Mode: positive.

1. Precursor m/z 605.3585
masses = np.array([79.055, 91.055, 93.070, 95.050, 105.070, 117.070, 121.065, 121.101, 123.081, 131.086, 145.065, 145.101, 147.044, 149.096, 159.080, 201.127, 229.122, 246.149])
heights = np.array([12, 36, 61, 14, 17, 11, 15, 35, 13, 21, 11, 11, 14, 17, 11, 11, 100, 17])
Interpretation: Low-mass fragments fit 159.080 C11H11O+, 149.096 C10H13O+, 145.101 C11H13+, 145.065 C10H9O+, 131.086 C10H11+, 123.081 C8H11O+, 121.101 C9H13+, 121.065 C8H9O+, 117.070 C9H9+, 105.070 C8H9+, 95.050 C6H7O+, 93.070 C7H9+, 91.055 C7H7+, 79.055 C6H7+. Commonly read as 91.055 (benzyl or tropylium), though other structures fit. Formula candidates: C36H49N2O6+ (score 0.45, explains 100%). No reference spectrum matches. tR 9.8 min.

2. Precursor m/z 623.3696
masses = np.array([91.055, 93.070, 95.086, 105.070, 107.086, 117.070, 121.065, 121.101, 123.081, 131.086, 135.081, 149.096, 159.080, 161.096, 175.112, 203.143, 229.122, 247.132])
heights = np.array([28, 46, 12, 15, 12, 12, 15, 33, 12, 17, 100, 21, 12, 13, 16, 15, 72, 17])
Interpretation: Low-mass fragments fit 161.096 C11H13O+, 149.096 C10H13O+, 135.081 C9H11O+, 131.086 C10H11+, 123.081 C8H11O+, 121.101 C9H13+, 121.065 C8H9O+, 117.070 C9H9+, 107.086 C8H11+, 105.070 C8H9+, 95.086 C7H11+, 93.070 C7H9+, 91.055 C7H7+. Commonly read as 91.055 (benzyl or tropylium), though other structures fit. Formula candidates: C36H51N2O7+ (score 0.17, explains 95%). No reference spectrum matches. tR 9.8 min.

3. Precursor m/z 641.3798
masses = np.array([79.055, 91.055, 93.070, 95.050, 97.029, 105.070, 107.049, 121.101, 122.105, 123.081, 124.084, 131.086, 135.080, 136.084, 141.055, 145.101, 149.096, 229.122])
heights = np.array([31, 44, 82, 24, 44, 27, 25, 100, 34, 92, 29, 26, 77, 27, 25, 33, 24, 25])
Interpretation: Low-mass fragments fit 149.096 C10H13O+, 145.101 C11H13+, 141.055 C7H9O3+, 135.080 C9H11O+, 131.086 C10H11+, 123.081 C8H11O+, 121.101 C9H13+, 107.049 C7H7O+, 105.070 C8H9+, 97.029 C5H5O2+, 95.050 C6H7O+, 93.070 C7H9+, 91.055 C7H7+, 79.055 C6H7+. Commonly read as 91.055 (benzyl or tropylium), though other structures fit. Formula candidates: C36H53N2O8+ (score 0.27, explains 87%). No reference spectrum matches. tR 9.8 min.

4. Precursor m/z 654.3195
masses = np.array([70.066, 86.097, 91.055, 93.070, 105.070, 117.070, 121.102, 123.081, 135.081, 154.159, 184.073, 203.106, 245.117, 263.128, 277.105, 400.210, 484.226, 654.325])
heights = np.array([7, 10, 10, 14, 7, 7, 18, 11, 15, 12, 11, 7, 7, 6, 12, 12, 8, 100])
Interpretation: Low-mass fragments fit 154.159 C10H20N+, 135.081 C9H11O+, 123.081 C8H11O+, 121.102 C9H13+, 117.070 C9H9+, 105.070 C8H9+, 93.070 C7H9+, 91.055 C7H7+, 86.097 C5H12N+. Commonly read as 91.055 (benzyl or tropylium), though other structures fit. No formula scored well. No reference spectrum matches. tR 9.8 min.

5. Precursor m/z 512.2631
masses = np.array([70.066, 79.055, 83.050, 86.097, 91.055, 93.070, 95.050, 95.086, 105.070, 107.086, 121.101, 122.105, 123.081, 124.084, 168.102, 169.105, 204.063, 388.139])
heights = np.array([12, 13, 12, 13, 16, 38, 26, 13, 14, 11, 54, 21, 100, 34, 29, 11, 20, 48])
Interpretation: Low-mass fragments fit 123.081 C8H11O+, 121.101 C9H13+, 107.086 C8H11+, 105.070 C8H9+, 95.086 C7H11+, 95.050 C6H7O+, 93.070 C7H9+, 91.055 C7H7+, 86.097 C5H12N+, 83.050 C5H7O+. Commonly read as 91.055 (benzyl or tropylium), though other structures fit. Formula candidates: C29H38NO7+ (score 0.10, explains 78%). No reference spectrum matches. tR 9.9 min.

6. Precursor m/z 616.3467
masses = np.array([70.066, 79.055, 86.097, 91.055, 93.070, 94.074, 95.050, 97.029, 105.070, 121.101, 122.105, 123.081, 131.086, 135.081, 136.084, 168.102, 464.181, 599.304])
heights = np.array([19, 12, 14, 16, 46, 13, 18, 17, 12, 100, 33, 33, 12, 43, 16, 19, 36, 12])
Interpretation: Low-mass fragments fit 168.102 C9H14NO2+, 135.081 C9H11O+, 131.086 C10H11+, 123.081 C8H11O+, 121.101 C9H13+, 105.070 C8H9+, 97.029 C5H5O2+, 95.050 C6H7O+, 93.070 C7H9+, 91.055 C7H7+. Commonly read as 91.055 (benzyl or tropylium), though other structures fit. No formula scored well. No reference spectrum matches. tR 9.9 min.

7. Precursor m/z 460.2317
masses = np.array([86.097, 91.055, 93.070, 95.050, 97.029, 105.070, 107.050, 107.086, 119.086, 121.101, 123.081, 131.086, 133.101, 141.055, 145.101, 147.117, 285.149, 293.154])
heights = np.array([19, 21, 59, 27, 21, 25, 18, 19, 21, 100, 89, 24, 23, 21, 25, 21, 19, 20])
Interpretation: Low-mass fragments fit 147.117 C11H15+, 145.101 C11H13+, 141.055 C7H9O3+, 133.101 C10H13+, 131.086 C10H11+, 123.081 C8H11O+, 121.101 C9H13+, 119.086 C9H11+, 107.086 C8H11+, 107.050 C7H7O+, 105.070 C8H9+, 97.029 C5H5O2+, 95.050 C6H7O+, 93.070 C7H9+, 91.055 C7H7+, 86.097 C5H12N+. Commonly read as 91.055 (benzyl or tropylium), 86.097 (leucine or isoleucine immonium), though other structures fit. Formula candidates: C25H34NO7+ (score 0.19, explains 100%). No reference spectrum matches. tR 10.0 min.

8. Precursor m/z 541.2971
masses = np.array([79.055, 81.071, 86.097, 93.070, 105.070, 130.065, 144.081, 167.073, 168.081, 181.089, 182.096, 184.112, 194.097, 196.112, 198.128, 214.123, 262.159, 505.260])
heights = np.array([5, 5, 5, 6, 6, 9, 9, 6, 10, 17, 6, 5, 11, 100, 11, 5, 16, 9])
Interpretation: Low-mass fragments fit 144.081 C10H10N+, 130.065 C9H8N+, 105.070 C8H9+, 93.070 C7H9+, 86.097 C5H12N+, 81.071 C6H9+, 79.055 C6H7+. Formula candidates: C23H45N2O12+ (score 0.11, explains 95%). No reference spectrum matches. tR 10.0 min.

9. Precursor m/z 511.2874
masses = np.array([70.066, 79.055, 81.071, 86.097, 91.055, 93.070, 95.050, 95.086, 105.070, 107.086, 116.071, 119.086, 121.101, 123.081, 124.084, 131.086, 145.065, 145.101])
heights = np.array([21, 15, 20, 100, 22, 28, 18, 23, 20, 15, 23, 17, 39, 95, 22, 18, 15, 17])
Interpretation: Low-mass fragments fit 145.101 C11H13+, 131.086 C10H11+, 123.081 C8H11O+, 121.101 C9H13+, 119.086 C9H11+, 116.071 C5H10NO2+, 107.086 C8H11+, 105.070 C8H9+, 95.086 C7H11+, 95.050 C6H7O+, 93.070 C7H9+, 91.055 C7H7+, 86.097 C5H12N+. Commonly read as 91.055 (benzyl or tropylium), 86.097 (leucine or isoleucine immonium), though other structures fit. Formula candidates: C22H43N2O11+ (score 0.15, explains 79%). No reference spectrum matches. tR 10.1 min.

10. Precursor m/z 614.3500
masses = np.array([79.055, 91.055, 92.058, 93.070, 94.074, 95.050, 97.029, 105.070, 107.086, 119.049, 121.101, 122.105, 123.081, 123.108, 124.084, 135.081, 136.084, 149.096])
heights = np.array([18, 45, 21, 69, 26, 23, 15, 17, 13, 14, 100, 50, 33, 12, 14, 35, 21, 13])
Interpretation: Low-mass fragments fit 149.096 C10H13O+, 135.081 C9H11O+, 123.081 C8H11O+, 121.101 C9H13+, 107.086 C8H11+, 105.070 C8H9+, 97.029 C5H5O2+, 95.050 C6H7O+, 93.070 C7H9+, 91.055 C7H7+, 79.055 C6H7+. Commonly read as 91.055 (benzyl or tropylium), though other structures fit. No formula scored well. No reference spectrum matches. tR 10.1 min.

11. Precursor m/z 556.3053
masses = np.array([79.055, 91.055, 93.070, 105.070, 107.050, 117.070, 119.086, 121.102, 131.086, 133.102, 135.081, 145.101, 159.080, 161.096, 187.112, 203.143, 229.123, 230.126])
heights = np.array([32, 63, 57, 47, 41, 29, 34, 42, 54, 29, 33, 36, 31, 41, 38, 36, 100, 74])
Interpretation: Low-mass fragments fit 145.101 C11H13+, 135.081 C9H11O+, 133.102 C10H13+, 131.086 C10H11+, 121.102 C9H13+, 119.086 C9H11+, 117.070 C9H9+, 107.050 C7H7O+, 105.070 C8H9+, 93.070 C7H9+, 91.055 C7H7+. Commonly read as 91.055 (benzyl or tropylium), though other structures fit. No formula scored well. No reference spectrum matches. tR 10.2 min.

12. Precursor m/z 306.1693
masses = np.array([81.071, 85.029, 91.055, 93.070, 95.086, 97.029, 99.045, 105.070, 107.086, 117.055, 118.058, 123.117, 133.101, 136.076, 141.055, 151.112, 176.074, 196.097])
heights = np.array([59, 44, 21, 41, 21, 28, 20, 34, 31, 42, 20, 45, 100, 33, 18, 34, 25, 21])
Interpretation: Best ion formula, uncertain: C17H24NO4+. This scan alone may not settle the call. (p = 0.66). tR 10.2 min.
Peak assignments: 196.097: C10H14NO3+; 151.112: C10H15O+; 141.055: C7H9O3+; 136.076: C8H10NO+; 133.101: C10H13+; 123.117: C9H15+; 117.055: C5H9O3+; 107.086: C8H11+; 105.070: C8H9+; 99.045: C5H7O2+; 97.029: C5H5O2+; 95.086: C7H11+; 93.070: C7H9+; 91.055: C7H7+; 85.029: C4H5O2+; 81.071: C6H9+

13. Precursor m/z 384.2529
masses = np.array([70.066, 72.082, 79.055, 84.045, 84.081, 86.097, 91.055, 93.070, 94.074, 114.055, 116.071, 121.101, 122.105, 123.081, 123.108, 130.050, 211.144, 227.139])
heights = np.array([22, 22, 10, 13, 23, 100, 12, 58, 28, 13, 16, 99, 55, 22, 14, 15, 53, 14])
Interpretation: Best ion formula, uncertain: C24H34NO3+. (p = 0.60). tR 10.2 min.
Peak assignments: 130.050: C5H8NO3+; 123.081: C8H11O+; 121.101: C9H13+; 116.071: C5H10NO2+; 114.055: C5H8NO2+; 93.070: C7H9+; 91.055: C7H7+; 86.097: C5H12N+; 84.081: C5H10N+; 84.045: C4H6NO+; 79.055: C6H7+; 72.082: C4H10N+; 70.066: C4H8N+

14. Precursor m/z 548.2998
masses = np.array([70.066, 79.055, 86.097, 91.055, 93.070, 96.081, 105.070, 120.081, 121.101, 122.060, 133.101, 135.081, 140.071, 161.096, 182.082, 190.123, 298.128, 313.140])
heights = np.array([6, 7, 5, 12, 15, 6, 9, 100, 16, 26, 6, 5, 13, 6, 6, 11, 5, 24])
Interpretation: Low-mass fragments fit 140.071 C7H10NO2+, 135.081 C9H11O+, 133.101 C10H13+, 122.060 C7H8NO+, 121.101 C9H13+, 120.081 C8H10N+, 105.070 C8H9+, 96.081 C6H10N+, 93.070 C7H9+, 91.055 C7H7+, 86.097 C5H12N+. Commonly read as 120.081 (phenylalanine immonium), though other structures fit. Formula candidates: C33H42NO6+ (score 0.22, explains 81%); C25H46N3O8S+ (score 0.14, explains 89%). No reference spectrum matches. tR 10.2 min.

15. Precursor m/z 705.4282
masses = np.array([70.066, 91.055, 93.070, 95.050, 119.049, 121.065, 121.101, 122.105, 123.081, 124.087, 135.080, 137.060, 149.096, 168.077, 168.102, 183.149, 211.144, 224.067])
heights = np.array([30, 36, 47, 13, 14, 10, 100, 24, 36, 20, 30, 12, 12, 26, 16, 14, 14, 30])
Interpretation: Low-mass fragments fit 168.102 C9H14NO2+, 168.077 C7H10N3O2+, 149.096 C10H13O+, 135.080 C9H11O+, 124.087 C6H10N3+, 123.081 C8H11O+, 121.101 C9H13+, 121.065 C8H9O+, 95.050 C6H7O+, 93.070 C7H9+. No formula scored well. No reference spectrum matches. tR 10.3 min.

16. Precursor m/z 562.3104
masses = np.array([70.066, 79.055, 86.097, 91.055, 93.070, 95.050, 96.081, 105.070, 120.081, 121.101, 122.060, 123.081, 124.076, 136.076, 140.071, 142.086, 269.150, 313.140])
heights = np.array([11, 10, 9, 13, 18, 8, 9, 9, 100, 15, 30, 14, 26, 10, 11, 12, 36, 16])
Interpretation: Low-mass fragments fit 142.086 C7H12NO2+, 140.071 C7H10NO2+, 136.076 C8H10NO+, 124.076 C7H10NO+, 123.081 C8H11O+, 122.060 C7H8NO+, 121.101 C9H13+, 120.081 C8H10N+, 105.070 C8H9+, 96.081 C6H10N+, 95.050 C6H7O+, 93.070 C7H9+, 91.055 C7H7+, 86.097 C5H12N+. Commonly read as 120.081 (phenylalanine immonium), though other structures fit. No formula scored well. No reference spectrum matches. tR 10.4 min.

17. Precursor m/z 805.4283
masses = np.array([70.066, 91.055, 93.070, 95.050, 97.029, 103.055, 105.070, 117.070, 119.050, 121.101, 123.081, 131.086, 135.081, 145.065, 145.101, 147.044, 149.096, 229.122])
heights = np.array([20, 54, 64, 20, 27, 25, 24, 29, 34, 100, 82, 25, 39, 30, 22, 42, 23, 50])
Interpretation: Low-mass fragments fit 149.096 C10H13O+, 145.101 C11H13+, 135.081 C9H11O+, 131.086 C10H11+, 123.081 C8H11O+, 121.101 C9H13+, 117.070 C9H9+, 105.070 C8H9+, 103.055 C8H7+, 97.029 C5H5O2+, 95.050 C6H7O+, 93.070 C7H9+, 91.055 C7H7+. Commonly read as 91.055 (benzyl or tropylium), though other structures fit. No formula scored well. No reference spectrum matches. tR 10.5 min.

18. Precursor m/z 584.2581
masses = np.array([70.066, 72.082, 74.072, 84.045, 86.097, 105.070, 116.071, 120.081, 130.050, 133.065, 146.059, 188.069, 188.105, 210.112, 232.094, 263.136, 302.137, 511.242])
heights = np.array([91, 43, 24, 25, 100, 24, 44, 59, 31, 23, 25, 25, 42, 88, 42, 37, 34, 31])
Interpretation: Low-mass fragments fit 130.050 C5H8NO3+, 120.081 C8H10N+, 116.071 C5H10NO2+, 105.070 C8H9+, 84.045 C4H6NO+. Commonly read as 120.081 (phenylalanine immonium), 84.045 (glutamate or glutamine fragment), though other structures fit. No formula scored well. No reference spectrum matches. tR 10.5 min.

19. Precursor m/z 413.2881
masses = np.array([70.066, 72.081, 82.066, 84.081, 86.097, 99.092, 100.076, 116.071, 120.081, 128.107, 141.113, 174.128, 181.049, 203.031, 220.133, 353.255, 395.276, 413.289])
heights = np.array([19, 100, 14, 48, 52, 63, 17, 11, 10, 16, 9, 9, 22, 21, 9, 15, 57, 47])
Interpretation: [M+H]+ of C19H36N6O4; a weak lead is Leupeptin analogue LVR (or VLR), CC(=O)NC(CC(C)C)C(=O)NC(C(=O)NC(C=O)CCCN=C(N)N)C(C)C or something close to it. Class: Carboxylic acids and derivatives. (p = 0.69). tR 10.6 min.
Peak assignments: 413.289: C19H37N6O4+ (precursor); 353.255: C18H33N4O3+ (loss of CH4N2O); 220.133: C13H18NO2+; 181.049: C9H9O4+; 174.128: C12H16N+; 141.113: C6H13N4+; 128.107: C7H14NO+; 120.081: C8H10N+; 116.071: C5H10NO2+; 100.076: C5H10NO+; 99.092: C5H11N2+; 86.097: C5H12N+; 84.081: C5H10N+; 82.066: C5H8N+; 72.081: C4H10N+; 70.066: C4H8N+

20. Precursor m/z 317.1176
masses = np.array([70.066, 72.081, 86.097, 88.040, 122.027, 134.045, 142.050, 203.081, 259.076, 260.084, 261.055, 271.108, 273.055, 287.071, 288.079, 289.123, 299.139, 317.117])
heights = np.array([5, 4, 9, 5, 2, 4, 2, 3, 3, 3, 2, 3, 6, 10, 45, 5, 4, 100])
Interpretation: Losses from the precursor: CO to 289.123. Low-mass fragments fit 88.040 C3H6NO2+, 86.097 C5H12N+. Commonly read as 86.097 (leucine or isoleucine immonium), though other structures fit. No formula scored well. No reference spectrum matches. tR 10.6 min.

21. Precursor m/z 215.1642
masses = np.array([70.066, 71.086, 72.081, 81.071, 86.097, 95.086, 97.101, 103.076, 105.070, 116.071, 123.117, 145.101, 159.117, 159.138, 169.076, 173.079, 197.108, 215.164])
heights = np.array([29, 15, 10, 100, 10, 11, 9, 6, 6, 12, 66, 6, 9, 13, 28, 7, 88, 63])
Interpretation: Low-mass fragments fit 159.138 C9H19O2+, 123.117 C9H15+, 103.076 C5H11O2+, 97.101 C7H13+, 95.086 C7H11+, 81.071 C6H9+. No formula scored well. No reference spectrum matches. tR 10.6 min.

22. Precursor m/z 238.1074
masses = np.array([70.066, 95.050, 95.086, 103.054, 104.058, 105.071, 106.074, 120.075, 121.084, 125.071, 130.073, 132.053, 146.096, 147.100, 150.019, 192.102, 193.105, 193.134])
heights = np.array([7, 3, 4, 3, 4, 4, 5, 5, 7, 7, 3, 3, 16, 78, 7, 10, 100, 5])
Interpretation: Likely formula C12H15NO4 ([M+H]+, ion C12H16NO4+). Some main peaks are unassigned, so the spectrum may be mixed. tR 10.6 min.

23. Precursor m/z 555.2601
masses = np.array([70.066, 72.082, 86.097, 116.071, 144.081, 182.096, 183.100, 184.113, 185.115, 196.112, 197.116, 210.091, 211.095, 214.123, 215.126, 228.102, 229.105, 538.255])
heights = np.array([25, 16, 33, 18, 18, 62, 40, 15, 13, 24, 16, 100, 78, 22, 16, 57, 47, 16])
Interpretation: Low-mass fragments fit 144.081 C10H10N+, 116.071 C5H10NO2+, 86.097 C5H12N+. Commonly read as 86.097 (leucine or isoleucine immonium), though other structures fit. No formula scored well. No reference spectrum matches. tR 10.6 min.

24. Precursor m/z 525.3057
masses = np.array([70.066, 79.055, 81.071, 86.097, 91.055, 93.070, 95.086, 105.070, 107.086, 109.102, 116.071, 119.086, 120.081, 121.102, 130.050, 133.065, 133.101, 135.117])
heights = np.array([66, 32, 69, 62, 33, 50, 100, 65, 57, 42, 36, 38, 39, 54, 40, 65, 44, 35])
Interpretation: Low-mass fragments fit 135.117 C10H15+, 133.101 C10H13+, 130.050 C5H8NO3+, 121.102 C9H13+, 120.081 C8H10N+, 119.086 C9H11+, 116.071 C5H10NO2+, 109.102 C8H13+, 107.086 C8H11+, 105.070 C8H9+, 95.086 C7H11+, 93.070 C7H9+, 91.055 C7H7+, 86.097 C5H12N+, 79.055 C6H7+. Commonly read as 120.081 (phenylalanine immonium), 91.055 (benzyl or tropylium), 86.097 (leucine or isoleucine immonium), though other structures fit. No formula scored well. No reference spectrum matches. tR 10.6 min.

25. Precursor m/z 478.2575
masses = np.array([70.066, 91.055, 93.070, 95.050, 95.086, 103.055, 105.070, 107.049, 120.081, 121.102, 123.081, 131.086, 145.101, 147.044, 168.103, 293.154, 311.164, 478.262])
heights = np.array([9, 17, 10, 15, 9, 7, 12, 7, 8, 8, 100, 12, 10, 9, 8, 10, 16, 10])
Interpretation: Low-mass fragments fit 168.103 C9H14NO2+, 145.101 C11H13+, 131.086 C10H11+, 123.081 C8H11O+, 121.102 C9H13+, 120.081 C8H10N+, 107.049 C7H7O+, 105.070 C8H9+, 103.055 C8H7+, 95.086 C7H11+, 95.050 C6H7O+, 93.070 C7H9+, 91.055 C7H7+. Commonly read as 91.055 (benzyl or tropylium), though other structures fit. Formula candidates: C29H36NO5+ (score 0.11, explains 92%). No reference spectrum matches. tR 10.6 min.

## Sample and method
Organism or sample type: Streptomyces cattleya
Instrument: Q Exactive
Medium: R5A
Extract: methanol
Genotype: wild type
Dataset: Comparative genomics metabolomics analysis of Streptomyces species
